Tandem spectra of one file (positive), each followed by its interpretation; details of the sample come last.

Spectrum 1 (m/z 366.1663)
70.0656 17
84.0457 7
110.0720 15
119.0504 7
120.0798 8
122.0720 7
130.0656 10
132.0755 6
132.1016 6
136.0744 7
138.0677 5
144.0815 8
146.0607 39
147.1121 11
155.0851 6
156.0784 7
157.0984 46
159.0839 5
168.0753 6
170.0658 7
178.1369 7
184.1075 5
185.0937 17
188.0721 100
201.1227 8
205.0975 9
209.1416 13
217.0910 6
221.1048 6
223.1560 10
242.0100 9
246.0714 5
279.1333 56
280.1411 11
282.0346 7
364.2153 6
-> By mass alone: 147.1121 C6H15N2O2+, 84.0457 C4H6NO+, 70.0656 C4H8N+. Possible markers: 70.0656 (proline immonium). Tentative formulas, best first: C17H24N3O6+, score 0.18. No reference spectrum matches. Eluted at 1.3 min.

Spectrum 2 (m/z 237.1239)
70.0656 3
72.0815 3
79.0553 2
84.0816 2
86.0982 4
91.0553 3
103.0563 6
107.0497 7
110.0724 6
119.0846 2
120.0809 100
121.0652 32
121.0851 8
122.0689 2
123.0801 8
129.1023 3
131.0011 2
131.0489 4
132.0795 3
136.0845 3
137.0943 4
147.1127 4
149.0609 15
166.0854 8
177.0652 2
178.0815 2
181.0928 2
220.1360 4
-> Likely formula C12H16N2O3 ([M+H]+, ion C12H17N2O3+). Class: Carboxylic acids and derivatives. A better scan would help confirm this. Confidence 0.91. Eluted at 1.3 min.
Candidates for C12H16N2O3 [M+H]+, with the chance of each: Ala-phe, CC(N)C(=O)NC(Cc1ccccc1)C(=O)O 0.28; beta-Ala-Phe, NCCC(=O)NC(Cc1ccccc1)C(=O)O 0.06; something else 0.66
Assigned peaks: 166.0854 C9H12NO2+ (C3H5NO lost); 149.0609 C9H9O2+ (C3H8N2O lost); 131.0489 C9H7O+ (C3H10N2O2 lost); 123.0801 C8H11O+ (C4H6N2O2 lost); 121.0652 C8H9O+ (C4H8N2O2 lost); 120.0809 C8H10N+ (C4H7NO3 lost); 107.0497 C7H7O+ (C5H10N2O2 lost); 103.0563 C8H7+ (C4H10N2O3 lost)

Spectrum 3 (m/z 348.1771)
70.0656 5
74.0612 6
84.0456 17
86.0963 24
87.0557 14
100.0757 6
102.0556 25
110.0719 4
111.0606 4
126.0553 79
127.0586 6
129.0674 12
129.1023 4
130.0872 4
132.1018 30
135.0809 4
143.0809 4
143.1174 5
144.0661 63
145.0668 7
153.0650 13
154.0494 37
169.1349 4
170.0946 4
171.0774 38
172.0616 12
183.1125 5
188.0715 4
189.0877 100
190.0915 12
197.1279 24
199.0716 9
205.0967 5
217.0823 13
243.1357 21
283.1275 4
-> [M+H]+ of C14H25N3O7; a weak lead is Ser-Glu-Ile, CCC(C)C(NC(=O)C(CCC(=O)O)NC(=O)C(N)CO)C(=O)O or something close to it. Confidence 0.51. Eluted at 1.4 min.
Candidates for C14H25N3O7 [M+H]+, with the chance of each: Ser-Glu-Leu, CC(C)CC(NC(=O)C(CCC(=O)O)NC(=O)C(N)CO)C(=O)O 0.12; Ser-Glu-Ile, CCC(C)C(NC(=O)C(CCC(=O)O)NC(=O)C(N)CO)C(=O)O 0.10; something else 0.78
Assigned peaks: 283.1275 C13H19N2O5+ (CH7NO2 lost); 243.1357 C11H19N2O4+ (C3H7NO3 lost); 217.0823 C8H13N2O5+ (C6H13NO2 lost); 205.0967 C11H13N2O2+ (C3H13NO5 lost); 199.0716 C8H11N2O4+ (C6H15NO3 lost); 197.1279 C10H17N2O2+ (C4H9NO5 lost); 189.0877 C7H13N2O4+ (C7H13NO3 lost); 183.1125 C9H15N2O2+ (C5H11NO5 lost); 172.0616 C7H10NO4+ (C7H16N2O3 lost); 171.0774 C7H11N2O3+ (C7H15NO4 lost); 154.0494 C7H8NO3+ (C7H18N2O4 lost); 153.0650 C7H9N2O2+ (C7H17NO5 lost); 144.0661 C6H10NO3+; 143.1174 C7H15N2O+; 143.0809 C6H11N2O2+; 135.0809 C9H11O+; 132.1018 C6H14NO2+; 129.0674 C5H9N2O2+; 126.0553 C6H8NO2+; 110.0719 C5H8N3+; 102.0556 C4H8NO2+; 100.0757 C5H10NO+; 87.0557 C3H7N2O+; 86.0963 C5H12N+; 84.0456 C4H6NO+; 74.0612 C3H8NO+; 70.0656 C4H8N+

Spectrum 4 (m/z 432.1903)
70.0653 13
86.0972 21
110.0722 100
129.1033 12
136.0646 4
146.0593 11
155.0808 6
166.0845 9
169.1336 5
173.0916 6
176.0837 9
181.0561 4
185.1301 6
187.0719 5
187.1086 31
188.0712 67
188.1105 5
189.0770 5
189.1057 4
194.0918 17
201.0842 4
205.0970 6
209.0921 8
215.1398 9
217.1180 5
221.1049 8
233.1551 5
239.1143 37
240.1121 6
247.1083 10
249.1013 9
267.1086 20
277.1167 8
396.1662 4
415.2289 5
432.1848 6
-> By mass alone: 86.0972 C5H12N+, 70.0653 C4H8N+. Possible markers: 86.0972 (leucine or isoleucine immonium). No formula scored well. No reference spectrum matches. Eluted at 1.4 min.

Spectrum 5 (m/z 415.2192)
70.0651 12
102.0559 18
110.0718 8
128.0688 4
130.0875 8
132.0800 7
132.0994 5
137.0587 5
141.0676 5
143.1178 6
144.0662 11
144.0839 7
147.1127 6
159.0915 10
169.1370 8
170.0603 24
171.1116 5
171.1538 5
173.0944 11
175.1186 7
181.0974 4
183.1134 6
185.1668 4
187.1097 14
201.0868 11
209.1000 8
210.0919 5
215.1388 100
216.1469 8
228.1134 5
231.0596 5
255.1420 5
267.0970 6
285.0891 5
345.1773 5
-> By mass alone: 102.0559 C4H8NO2+, 70.0651 C4H8N+. No formula scored well. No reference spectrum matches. Eluted at 1.5 min.

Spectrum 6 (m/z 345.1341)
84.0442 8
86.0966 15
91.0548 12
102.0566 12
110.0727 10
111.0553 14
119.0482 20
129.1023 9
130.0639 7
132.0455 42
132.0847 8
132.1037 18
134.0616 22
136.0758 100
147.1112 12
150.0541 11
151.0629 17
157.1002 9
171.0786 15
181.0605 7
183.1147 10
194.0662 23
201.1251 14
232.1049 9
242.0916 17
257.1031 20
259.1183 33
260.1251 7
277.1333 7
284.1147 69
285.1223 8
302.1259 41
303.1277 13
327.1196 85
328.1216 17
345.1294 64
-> Mass differences fit HNCO to 302.1259. By mass alone: 102.0566 C4H8NO2+, 86.0966 C5H12N+. Possible markers: 86.0966 (leucine or isoleucine immonium). Tentative formulas, best first: C14H21N2O8+, score 0.16. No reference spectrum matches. Eluted at 1.6 min.

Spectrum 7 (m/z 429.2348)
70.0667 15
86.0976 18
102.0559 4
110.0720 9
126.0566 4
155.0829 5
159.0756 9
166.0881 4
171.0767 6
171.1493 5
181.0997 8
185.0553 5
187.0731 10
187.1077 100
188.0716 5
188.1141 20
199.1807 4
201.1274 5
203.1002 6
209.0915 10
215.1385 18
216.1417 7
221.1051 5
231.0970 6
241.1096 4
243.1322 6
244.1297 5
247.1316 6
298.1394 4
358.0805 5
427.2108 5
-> By mass alone: 86.0976 C5H12N+, 70.0667 C4H8N+. Possible markers: 86.0976 (leucine or isoleucine immonium). No formula scored well. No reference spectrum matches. Eluted at 1.7 min.

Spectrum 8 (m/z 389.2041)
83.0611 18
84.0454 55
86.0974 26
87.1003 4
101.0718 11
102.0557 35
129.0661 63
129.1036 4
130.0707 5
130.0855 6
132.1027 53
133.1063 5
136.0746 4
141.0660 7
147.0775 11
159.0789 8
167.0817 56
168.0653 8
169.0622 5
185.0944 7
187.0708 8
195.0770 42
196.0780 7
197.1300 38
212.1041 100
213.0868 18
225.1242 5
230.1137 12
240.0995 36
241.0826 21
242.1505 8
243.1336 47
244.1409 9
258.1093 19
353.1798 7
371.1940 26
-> [M+H]+ of C16H28N4O7; a weak lead is Glu-Gln-Leu, CC(C)CC(NC(=O)C(CCC(N)=O)NC(=O)C(N)CCC(=O)O)C(=O)O or something close to it. Confidence 0.51. Eluted at 1.7 min.
Candidates for C16H28N4O7 [M+H]+, with the chance of each: Glu-Gln-Leu, CC(C)CC(NC(=O)C(CCC(N)=O)NC(=O)C(N)CCC(=O)O)C(=O)O 0.24; Glu-Gln-Ile, CCC(C)C(NC(=O)C(CCC(N)=O)NC(=O)C(N)CCC(=O)O)C(=O)O 0.06; Gln-Glu-Leu, CC(C)CC(NC(=O)C(CCC(=O)O)NC(=O)C(N)CCC(N)=O)C(=O)O 0.03; something else 0.67
Assigned peaks: 371.1940 C16H27N4O6+ (H2O lost); 353.1798 C16H25N4O5+ (2 H2O lost); 258.1093 C10H16N3O5+ (C6H13NO2 lost); 242.1505 C11H20N3O3+ (C5H9NO4 lost); 241.0826 C10H13N2O5+ (C6H16N2O2 lost); 240.0995 C10H14N3O4+ (C6H15NO3 lost); 230.1137 C9H16N3O4+ (C7H13NO3 lost); 225.1242 C11H17N2O3+ (C5H12N2O4 lost); 213.0868 C9H13N2O4+ (C7H16N2O3 lost); 212.1041 C9H14N3O3+ (C7H15NO4 lost); 197.1300 C10H17N2O2+ (C6H12N2O5 lost); 195.0770 C9H11N2O3+ (C7H18N2O4 lost); 187.0708 C7H11N2O4+; 185.0944 C8H13N2O3+; 169.0622 C7H9N2O3+; 168.0653 C8H10NO3+; 167.0817 C8H11N2O2+; 159.0789 C6H11N2O3+; 147.0775 C5H11N2O3+; 141.0660 C6H9N2O2+; 132.1027 C6H14NO2+; 129.1036 C6H13N2O+; 129.0661 C5H9N2O2+; 102.0557 C4H8NO2+; 101.0718 C4H9N2O+; 86.0974 C5H12N+; 84.0454 C4H6NO+; 83.0611 C4H7N2+

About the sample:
Organism: Mus musculus
Mass spectrometer: maXis
Preparation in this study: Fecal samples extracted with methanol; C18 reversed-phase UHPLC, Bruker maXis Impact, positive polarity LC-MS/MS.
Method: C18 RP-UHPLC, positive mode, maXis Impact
Material: feces
Extract: methanol
Dataset: SEED Mouse Fecal
Tags: mouse, fecal, SEED
MassIVE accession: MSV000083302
